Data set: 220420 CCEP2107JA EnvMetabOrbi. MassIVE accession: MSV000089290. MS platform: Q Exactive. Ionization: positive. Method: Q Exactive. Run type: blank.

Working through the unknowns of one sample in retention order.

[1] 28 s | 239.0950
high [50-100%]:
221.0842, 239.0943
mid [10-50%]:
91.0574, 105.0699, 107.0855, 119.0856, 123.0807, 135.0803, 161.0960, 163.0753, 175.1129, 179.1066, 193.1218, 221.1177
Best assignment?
Neutral losses: H2O to 221.0842. By mass alone: 161.0960 C11H13O+, 123.0807 C8H11O+, 119.0856 C9H11+. Ranked ion formulas (unconfirmed): C9H19O5S+ (57% of fragment height).

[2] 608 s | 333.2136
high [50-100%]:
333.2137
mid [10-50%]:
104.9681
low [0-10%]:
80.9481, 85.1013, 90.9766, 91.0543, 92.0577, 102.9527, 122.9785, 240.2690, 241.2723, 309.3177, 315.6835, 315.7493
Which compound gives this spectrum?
By mass alone: 91.0543 C7H7+, 85.1013 C6H13+. Commonly read as 91.0543 (benzyl or tropylium), though other structures fit.

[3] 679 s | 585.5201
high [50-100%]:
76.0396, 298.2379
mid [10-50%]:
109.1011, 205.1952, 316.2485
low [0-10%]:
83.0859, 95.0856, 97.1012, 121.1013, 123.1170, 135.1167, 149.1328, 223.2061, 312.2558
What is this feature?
Ranked ion formulas (unconfirmed): C34H69N2O5+ (91% of fragment height). If C34H69N2O5+: assigned ions: 298.2379 C17H32NO3+, 76.0396 C2H6NO2+.

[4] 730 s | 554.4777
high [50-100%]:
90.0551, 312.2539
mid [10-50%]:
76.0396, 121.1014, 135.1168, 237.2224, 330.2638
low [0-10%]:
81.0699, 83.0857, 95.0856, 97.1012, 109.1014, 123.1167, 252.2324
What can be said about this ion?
Fragment formulas: 312.2539 C18H34NO3+, 90.0551 C3H8NO2+, 76.0396 C2H6NO2+. [M+H]+ of C33H63NO5; a weak lead is CC(C)CCCCCCCCCCCC(=O)OC(CCCCCCCCCCC(C)C)CC(=O)NCC(=O)O or something close to it. Class: Carboxylic acids and derivatives.
Ranked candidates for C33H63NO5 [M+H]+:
- 10% Topostin B-553, CCCCCCCCCCCCCC(CC(=O)NCC(=O)O)OC(=O)CCCCCCCCCCCC(C)C
- 5% CC(C)CCCCCCCCCCCC(=O)OC(CCCCCCCCCCC(C)C)CC(=O)NCC(=O)O
- 85% not listed

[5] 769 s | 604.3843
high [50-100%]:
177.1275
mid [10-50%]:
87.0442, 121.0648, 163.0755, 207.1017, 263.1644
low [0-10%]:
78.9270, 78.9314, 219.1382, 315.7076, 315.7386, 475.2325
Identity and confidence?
Assigned ions: 263.1644 C16H23O3+, 207.1017 C12H15O3+, 177.1275 C12H17O+, 163.0755 C10H11O2+, 121.0648 C8H9O+, 87.0442 C4H7O2+. [M+NH4]+ of C34H50O8, probably Cc1cc(CCC(=O)OCCOCCOCCOC(=O)CCc2cc(C)c(O)c(C(C)(C)C)c2)cc(C(C)(C)C)c1O. Class: Benzene and substituted derivatives.
Ranked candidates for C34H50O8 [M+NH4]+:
- 85% Cc1cc(CCC(=O)OCCOCCOCCOC(=O)CCc2cc(C)c(O)c(C(C)(C)C)c2)cc(C(C)(C)C)c1O
- 15% not listed
